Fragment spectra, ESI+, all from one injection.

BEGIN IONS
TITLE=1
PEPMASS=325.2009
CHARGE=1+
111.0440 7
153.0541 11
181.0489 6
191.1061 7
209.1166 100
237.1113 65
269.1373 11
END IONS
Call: Ion formula C18H29O5+; adduct and structure open. This scan alone may not settle the call. Eluted at 603 s.

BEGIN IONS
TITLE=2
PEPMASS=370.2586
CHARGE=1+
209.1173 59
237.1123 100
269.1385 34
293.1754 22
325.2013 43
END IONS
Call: Best ion formula, uncertain: C20H36NO5+. Eluted at 605 s.
Assigned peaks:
- 209.1173: C12H17O3+ loss of C8H19NO2
- 269.1385: C14H21O5+ loss of C6H15N
- 293.1754: C17H25O4+ loss of C3H11NO
- 325.2013: C18H29O5+ loss of C2H7N

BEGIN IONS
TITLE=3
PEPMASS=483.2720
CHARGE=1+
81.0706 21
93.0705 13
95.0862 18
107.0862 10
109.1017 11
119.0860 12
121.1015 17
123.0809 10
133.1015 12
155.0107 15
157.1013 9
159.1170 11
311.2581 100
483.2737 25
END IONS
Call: Likely formula C22H43O9P ([M+H]+, ion C22H44O9P+). Likely class: Glycerophospholipids. Eluted at 605 s.
Assigned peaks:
- 81.0706: C6H9+
- 93.0705: C7H9+
- 95.0862: C7H11+
- 107.0862: C8H11+
- 109.1017: C8H13+
- 119.0860: C9H11+
- 121.1015: C9H13+
- 123.0809: C8H11O+
- 133.1015: C10H13+
- 155.0107: C3H8O5P+
- 159.1170: C12H15+
- 311.2581: C19H35O3+ loss of C3H9O6P
- 483.2737: precursor

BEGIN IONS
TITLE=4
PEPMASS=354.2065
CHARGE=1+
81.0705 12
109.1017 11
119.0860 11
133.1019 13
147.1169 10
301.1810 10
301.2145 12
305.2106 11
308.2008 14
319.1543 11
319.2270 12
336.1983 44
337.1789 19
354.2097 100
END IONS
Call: Ion formula C22H28NO3+; adduct and structure open. Eluted at 609 s.

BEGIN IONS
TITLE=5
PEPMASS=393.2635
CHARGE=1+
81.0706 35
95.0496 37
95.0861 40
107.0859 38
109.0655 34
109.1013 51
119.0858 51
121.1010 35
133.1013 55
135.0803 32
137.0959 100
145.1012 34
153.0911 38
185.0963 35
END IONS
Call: Likely formula C23H36O5 ([M+H]+, ion C23H37O5+). Eluted at 610 s.
Assigned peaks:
- 81.0706: C6H9+
- 95.0496: C6H7O+
- 95.0861: C7H11+
- 107.0859: C8H11+
- 109.0655: C7H9O+
- 109.1013: C8H13+
- 119.0858: C9H11+
- 121.1010: C9H13+
- 133.1013: C10H13+
- 135.0803: C9H11O+
- 137.0959: C9H13O+
- 145.1012: C11H13+
- 153.0911: C9H13O2+
- 185.0963: C13H13O+

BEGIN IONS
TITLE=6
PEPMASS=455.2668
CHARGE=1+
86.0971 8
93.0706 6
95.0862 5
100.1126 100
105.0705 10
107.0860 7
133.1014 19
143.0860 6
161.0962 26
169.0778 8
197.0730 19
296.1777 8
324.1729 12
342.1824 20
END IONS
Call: Small ions: 161.0962 C11H13O+, 143.0860 C11H11+, 133.1014 C10H13+, 107.0860 C8H11+, 105.0705 C8H9+, 100.1126 C6H14N+, 93.0706 C7H9+, 86.0971 C5H12N+. Eluted at 612 s.

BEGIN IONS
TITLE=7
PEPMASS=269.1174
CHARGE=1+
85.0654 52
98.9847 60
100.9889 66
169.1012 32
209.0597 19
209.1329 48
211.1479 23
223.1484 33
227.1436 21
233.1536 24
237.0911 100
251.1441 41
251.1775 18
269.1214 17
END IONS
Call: Losses from the precursor: CH4O to 237.0911. Small ions: 169.1012 C13H13+, 85.0654 C5H9O+. Eluted at 612 s.

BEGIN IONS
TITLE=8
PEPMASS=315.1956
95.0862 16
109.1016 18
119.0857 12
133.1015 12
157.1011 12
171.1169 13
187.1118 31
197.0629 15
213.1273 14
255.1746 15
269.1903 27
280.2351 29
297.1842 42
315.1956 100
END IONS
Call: Ion formula C20H27O3+; adduct and structure open. Eluted at 613 s.
Assigned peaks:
- 95.0862: C7H11+
- 109.1016: C8H13+
- 119.0857: C9H11+ loss of C11H16O3
- 133.1015: C10H13+ loss of C10H14O3
- 171.1169: C13H15+ loss of C7H12O3
- 187.1118: C13H15O+ loss of C7H12O2
- 213.1273: C15H17O+ loss of C5H10O2
- 255.1746: C18H23O+ loss of C2H4O2
- 269.1903: C19H25O+ loss of CH2O2
- 315.1956: precursor

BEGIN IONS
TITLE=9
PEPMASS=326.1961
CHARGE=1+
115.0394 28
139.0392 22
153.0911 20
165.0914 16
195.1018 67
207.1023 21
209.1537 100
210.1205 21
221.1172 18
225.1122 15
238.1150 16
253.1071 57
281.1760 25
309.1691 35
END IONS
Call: Likely formula C17H24O5 ([M+NH4]+, ion C17H28NO5+). Eluted at 614 s.
Assigned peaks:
- 115.0394: C5H7O3+
- 139.0392: C7H7O3+ loss of C10H21NO2
- 153.0911: C9H13O2+ loss of C8H15NO3
- 165.0914: C10H13O2+ loss of C7H15NO3
- 195.1018: C11H15O3+ loss of C6H13NO2
- 207.1023: C12H15O3+ loss of C5H13NO2
- 209.1537: C13H21O2+ loss of C4H7NO3
- 221.1172: C13H17O3+ loss of C4H11NO2
- 225.1122: C12H17O4+ loss of C5H11NO
- 253.1071: C13H17O5+ loss of C4H11N
- 281.1760: C16H25O4+ loss of CH3NO

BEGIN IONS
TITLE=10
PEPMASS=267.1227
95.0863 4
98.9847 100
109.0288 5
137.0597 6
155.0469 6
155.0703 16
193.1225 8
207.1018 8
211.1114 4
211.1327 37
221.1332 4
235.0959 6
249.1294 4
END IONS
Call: Best ion formula, uncertain: C14H19O5+. Some main peaks are unassigned, so the spectrum may be mixed. Eluted at 614 s.

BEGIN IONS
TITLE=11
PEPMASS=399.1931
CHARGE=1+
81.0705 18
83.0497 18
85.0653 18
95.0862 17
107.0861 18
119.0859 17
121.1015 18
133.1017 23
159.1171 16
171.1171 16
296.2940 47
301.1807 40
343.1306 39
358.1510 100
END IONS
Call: Losses from the precursor: C4H8 to 343.1306. Small ions: 171.1171 C13H15+, 159.1171 C12H15+, 133.1017 C10H13+, 121.1015 C9H13+, 119.0859 C9H11+, 107.0861 C8H11+, 95.0862 C7H11+, 85.0653 C5H9O+, 83.0497 C5H7O+, 81.0705 C6H9+. Eluted at 617 s.

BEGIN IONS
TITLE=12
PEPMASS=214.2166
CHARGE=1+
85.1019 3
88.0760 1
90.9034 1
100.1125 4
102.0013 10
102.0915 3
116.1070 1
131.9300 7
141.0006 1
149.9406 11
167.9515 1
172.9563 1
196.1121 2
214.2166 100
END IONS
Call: Best ion formula, uncertain: C13H28NO+. Eluted at 618 s.

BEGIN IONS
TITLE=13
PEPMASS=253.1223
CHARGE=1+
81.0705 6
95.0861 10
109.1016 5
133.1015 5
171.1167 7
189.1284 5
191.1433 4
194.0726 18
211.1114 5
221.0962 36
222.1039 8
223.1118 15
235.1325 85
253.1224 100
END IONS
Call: Ion formula C17H17O2+; adduct and structure open. This scan alone may not settle the call. Eluted at 619 s.

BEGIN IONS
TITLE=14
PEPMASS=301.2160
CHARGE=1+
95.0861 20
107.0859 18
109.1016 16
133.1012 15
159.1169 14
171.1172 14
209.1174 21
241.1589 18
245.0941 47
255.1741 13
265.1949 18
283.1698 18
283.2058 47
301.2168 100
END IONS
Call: Ion formula C20H29O2+; adduct and structure open. Eluted at 619 s.
Assigned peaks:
- 95.0861: C7H11+
- 107.0859: C8H11+ loss of C12H18O2
- 109.1016: C8H13+ loss of C12H16O2
- 133.1012: C10H13+ loss of C10H16O2
- 159.1169: C12H15+ loss of C8H14O2
- 171.1172: C13H15+ loss of C7H14O2
- 241.1589: C17H21O+ loss of C3H8O
- 283.2058: C20H27O+ loss of H2O
- 301.2168: precursor

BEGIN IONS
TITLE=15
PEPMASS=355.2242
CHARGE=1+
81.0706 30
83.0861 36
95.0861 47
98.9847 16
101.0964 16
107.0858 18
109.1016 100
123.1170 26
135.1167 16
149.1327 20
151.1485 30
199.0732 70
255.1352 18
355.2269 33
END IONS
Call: Likely formula C16H35O6P ([M+H]+, ion C16H36O6P+). Likely class: Organic phosphoric acids and derivatives. This scan alone may not settle the call. Eluted at 621 s.
Structure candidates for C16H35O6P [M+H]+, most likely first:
- CCCCOCCOP(=O)(OCCCC)OCCOCCCC (in silico) 18%
- not listed 82%
Assigned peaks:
- 81.0706: C6H9+
- 83.0861: C6H11+
- 95.0861: C7H11+
- 98.9847: H4O4P+
- 101.0964: C6H13O+
- 107.0858: C8H11+
- 109.1016: C8H13+
- 123.1170: C9H15+
- 135.1167: C10H15+
- 149.1327: C11H17+
- 151.1485: C11H19+
- 199.0732: C6H16O5P+ loss of C10H20O
- 355.2269: precursor

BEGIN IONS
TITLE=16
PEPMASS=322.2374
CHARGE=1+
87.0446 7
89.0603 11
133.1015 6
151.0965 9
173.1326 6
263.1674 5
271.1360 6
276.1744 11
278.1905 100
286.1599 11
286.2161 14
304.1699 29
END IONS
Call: Likely formula C19H28O3 ([M+NH4]+, ion C19H32NO3+). Some main peaks are unassigned, so the spectrum may be mixed. Eluted at 621 s.

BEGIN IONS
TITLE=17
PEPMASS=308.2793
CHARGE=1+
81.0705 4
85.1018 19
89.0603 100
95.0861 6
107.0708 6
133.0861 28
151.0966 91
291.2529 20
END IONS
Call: Tentatively 2-[2-(2-decoxyethoxy)ethoxy]ethanol, CCCCCCCCCCOCCOCCOCCO or a related isomer (C16H34O4, [M+NH4]+). Likely class: Organooxygen compounds. Eluted at 621 s.
Structure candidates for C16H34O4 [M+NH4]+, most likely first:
- 2-[2-(2-decoxyethoxy)ethoxy]ethanol, CCCCCCCCCCOCCOCCOCCO 56%
- 2-[2-[2-(8-methylnonoxy)ethoxy]ethoxy]ethanol, CC(C)CCCCCCCOCCOCCOCCO 11%
- not listed 33%
Assigned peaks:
- 81.0705: C6H9+
- 85.1018: C6H13+
- 95.0861: C7H11+
- 107.0708: C4H11O3+
- 151.0966: C6H15O4+ loss of C10H23N
- 291.2529: C16H35O4+ loss of NH3

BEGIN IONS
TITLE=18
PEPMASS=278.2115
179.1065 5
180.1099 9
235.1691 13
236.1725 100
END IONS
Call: Best ion formula, uncertain: C17H28NO2+. This scan alone may not settle the call. Eluted at 624 s.

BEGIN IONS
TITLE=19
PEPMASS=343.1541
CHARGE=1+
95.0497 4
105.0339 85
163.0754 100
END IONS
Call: [M+H]+ of C20H22O5; best candidate, uncertain: Di(propylene glycol) dibenzoate, CC(COCC(C)OC(=O)c1ccccc1)OC(=O)c1ccccc1. Likely class: Benzene and substituted derivatives. Eluted at 625 s.
Structure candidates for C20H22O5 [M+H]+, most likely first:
- Di(propylene glycol) dibenzoate, CC(COCC(C)OC(=O)c1ccccc1)OC(=O)c1ccccc1 59%
- 2-(2-benzoyloxypropoxy)propyl benzoate, CC(COC(=O)c1ccccc1)OCC(C)OC(=O)c1ccccc1 11%
- 3-(3-benzoyloxypropoxy)propyl benzoate, O=C(OCCCOCCCOC(=O)c1ccccc1)c1ccccc1 10%
- 2-(1-benzoyloxypropan-2-yloxy)propyl benzoate, CC(COC(=O)c1ccccc1)OC(C)COC(=O)c1ccccc1 9%
- not listed 11%
Assigned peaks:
- 95.0497: C6H7O+
- 105.0339: C7H5O+
- 163.0754: C10H11O2+ loss of C10H12O3

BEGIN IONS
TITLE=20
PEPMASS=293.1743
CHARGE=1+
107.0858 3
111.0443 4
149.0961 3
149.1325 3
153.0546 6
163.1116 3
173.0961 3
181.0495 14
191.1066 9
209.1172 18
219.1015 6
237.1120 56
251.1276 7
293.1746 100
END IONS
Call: Likely formula C17H24O4 ([M+H]+, ion C17H25O4+). Eluted at 625 s.
Assigned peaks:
- 107.0858: C8H11+ loss of C9H14O4
- 111.0443: C6H7O2+ loss of C11H18O2
- 149.0961: C10H13O+ loss of C7H12O3
- 149.1325: C11H17+ loss of C6H8O4
- 153.0546: C8H9O3+ loss of C9H16O
- 163.1116: C11H15O+ loss of C6H10O3
- 181.0495: C9H9O4+ loss of C8H16
- 191.1066: C12H15O2+ loss of C5H10O2
- 209.1172: C12H17O3+ loss of C5H8O
- 219.1015: C13H15O3+ loss of C4H10O
- 237.1120: C13H17O4+ loss of C4H8
- 293.1746: precursor

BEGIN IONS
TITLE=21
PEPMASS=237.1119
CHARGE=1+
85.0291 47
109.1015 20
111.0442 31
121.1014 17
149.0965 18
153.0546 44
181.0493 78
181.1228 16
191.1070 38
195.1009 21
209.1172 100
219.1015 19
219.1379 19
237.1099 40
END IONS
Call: Likely formula C13H16O4 ([M+H]+, ion C13H17O4+). Eluted at 626 s.
Assigned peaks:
- 85.0291: C4H5O2+ loss of C9H12O2
- 109.1015: C8H13+ loss of C5H4O4
- 111.0442: C6H7O2+ loss of C7H10O2
- 121.1014: C9H13+ loss of C4H4O4
- 149.0965: C10H13O+ loss of C3H4O3
- 153.0546: C8H9O3+ loss of C5H8O
- 181.0493: C9H9O4+ loss of C4H8
- 181.1228: C11H17O2+ loss of C2O2
- 191.1070: C12H15O2+ loss of CH2O2
- 209.1172: C12H17O3+ loss of CO
- 219.1015: C13H15O3+ loss of H2O

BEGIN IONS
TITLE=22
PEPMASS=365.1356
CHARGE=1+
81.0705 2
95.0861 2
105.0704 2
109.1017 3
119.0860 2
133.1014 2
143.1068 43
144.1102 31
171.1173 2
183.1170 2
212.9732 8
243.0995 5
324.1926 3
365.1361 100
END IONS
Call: Likely formula C20H22O5 ([M+Na]+, ion C20H22NaO5+). Eluted at 626 s.
Assigned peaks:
- 81.0705: C6H9+
- 95.0861: C7H11+
- 105.0704: C8H9+
- 109.1017: C8H13+
- 119.0860: C9H11+
- 133.1014: C10H13+
- 143.1068: C8H15O2+
- 171.1173: C13H15+ loss of C7H7NaO5
- 183.1170: C14H15+ loss of C6H7NaO5
- 243.0995: C13H16NaO3+ loss of C7H6O2
- 365.1361: precursor

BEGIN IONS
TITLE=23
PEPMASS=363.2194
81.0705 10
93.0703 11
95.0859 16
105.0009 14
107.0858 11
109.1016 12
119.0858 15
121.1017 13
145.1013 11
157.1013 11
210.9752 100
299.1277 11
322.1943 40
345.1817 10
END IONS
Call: Small ions: 145.1013 C11H13+, 121.1017 C9H13+, 119.0858 C9H11+, 109.1016 C8H13+, 107.0858 C8H11+, 95.0859 C7H11+, 93.0703 C7H9+, 81.0705 C6H9+. Eluted at 627 s.

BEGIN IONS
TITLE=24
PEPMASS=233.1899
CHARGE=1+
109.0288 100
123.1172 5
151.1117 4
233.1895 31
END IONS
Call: Ion formula C16H25O+; adduct and structure open. Eluted at 627 s.

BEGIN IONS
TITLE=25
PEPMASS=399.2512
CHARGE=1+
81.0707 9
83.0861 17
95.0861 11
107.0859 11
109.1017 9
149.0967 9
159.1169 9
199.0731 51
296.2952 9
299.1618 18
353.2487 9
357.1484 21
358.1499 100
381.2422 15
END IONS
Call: Ion formula C18H40O7P+; adduct and structure open. This scan alone may not settle the call. Eluted at 629 s.
Assigned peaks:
- 81.0707: C6H9+
- 83.0861: C6H11+
- 95.0861: C7H11+
- 107.0859: C8H11+
- 109.1017: C8H13+
- 149.0967: C10H13O+
- 159.1169: C12H15+
- 199.0731: C6H16O5P+
- 299.1618: C12H28O6P+ loss of C6H12O
- 381.2422: C18H38O6P+ loss of H2O

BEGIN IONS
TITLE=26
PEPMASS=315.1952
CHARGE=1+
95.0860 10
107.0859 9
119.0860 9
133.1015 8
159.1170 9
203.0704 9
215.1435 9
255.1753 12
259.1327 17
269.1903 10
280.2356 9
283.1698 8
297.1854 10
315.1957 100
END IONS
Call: Ion formula C20H27O3+; adduct and structure open. Eluted at 633 s.
Assigned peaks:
- 95.0860: C7H11+
- 107.0859: C8H11+
- 119.0860: C9H11+ loss of C11H16O3
- 133.1015: C10H13+ loss of C10H14O3
- 159.1170: C12H15+ loss of C8H12O3
- 203.0704: C12H11O3+ loss of C8H16
- 215.1435: C15H19O+ loss of C5H8O2
- 255.1753: C18H23O+ loss of C2H4O2
- 269.1903: C19H25O+ loss of CH2O2
- 283.1698: C19H23O2+ loss of CH4O
- 297.1854: C20H25O2+ loss of H2O
- 315.1957: precursor

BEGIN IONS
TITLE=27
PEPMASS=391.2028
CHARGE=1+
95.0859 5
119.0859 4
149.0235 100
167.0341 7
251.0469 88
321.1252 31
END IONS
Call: Ion formula C22H32O4P+; adduct and structure open. Likely class: Organic phosphoric acids and derivatives. Eluted at 634 s.
Assigned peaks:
- 95.0859: C7H11+
- 119.0859: C9H11+
- 251.0469: C12H12O4P+ loss of C10H20
- 321.1252: C17H22O4P+ loss of C5H10

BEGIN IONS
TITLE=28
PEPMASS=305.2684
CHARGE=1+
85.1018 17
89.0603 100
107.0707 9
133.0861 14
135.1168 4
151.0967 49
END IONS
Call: Tentatively 2-[2-(2-undecoxyethoxy)ethoxy]ethanol, CCCCCCCCCCCOCCOCCOCCO or a related isomer (C17H36O4, [M+H]+). Likely class: Organooxygen compounds. Eluted at 637 s.
Structure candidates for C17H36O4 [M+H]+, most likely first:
- 2-[2-(2-undecoxyethoxy)ethoxy]ethanol, CCCCCCCCCCCOCCOCCOCCO 69%
- 2-[2-[2-(8-methyldecoxy)ethoxy]ethoxy]ethanol, CCC(C)CCCCCCCOCCOCCOCCO 3%
- not listed 28%
Assigned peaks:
- 85.1018: C6H13+
- 107.0707: C4H11O3+ loss of C13H26O
- 135.1168: C10H15+ loss of C7H22O4
- 151.0967: C6H15O4+ loss of C11H22

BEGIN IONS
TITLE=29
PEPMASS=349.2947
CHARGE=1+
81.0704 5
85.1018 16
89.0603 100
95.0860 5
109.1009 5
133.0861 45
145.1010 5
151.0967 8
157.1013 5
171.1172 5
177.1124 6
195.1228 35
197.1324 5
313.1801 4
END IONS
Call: Tentatively 2-[2-[2-(2-undecoxyethoxy)ethoxy]ethoxy]ethanol, CCCCCCCCCCCOCCOCCOCCOCCO or a related isomer (C19H40O5, [M+H]+). Likely class: Organooxygen compounds. Eluted at 637 s.
Structure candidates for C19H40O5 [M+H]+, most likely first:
- 2-[2-[2-(2-undecoxyethoxy)ethoxy]ethoxy]ethanol, CCCCCCCCCCCOCCOCCOCCOCCO 53%
- 2-[2-[2-[2-(3-methyldecoxy)ethoxy]ethoxy]ethoxy]ethanol, CCCCCCCC(C)CCOCCOCCOCCOCCO 5%
- not listed 42%
Assigned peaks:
- 81.0704: C6H9+
- 85.1018: C6H13+
- 95.0860: C7H11+
- 109.1009: C8H13+
- 145.1010: C11H13+
- 151.0967: C6H15O4+ loss of C13H26O
- 195.1228: C8H19O5+ loss of C11H22

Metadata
Source given for the study: environmental samples
MS platform: Q Exactive
Preparation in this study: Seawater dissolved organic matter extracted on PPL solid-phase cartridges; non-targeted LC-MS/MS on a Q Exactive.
Extract: PPL solid-phase extraction
Setting: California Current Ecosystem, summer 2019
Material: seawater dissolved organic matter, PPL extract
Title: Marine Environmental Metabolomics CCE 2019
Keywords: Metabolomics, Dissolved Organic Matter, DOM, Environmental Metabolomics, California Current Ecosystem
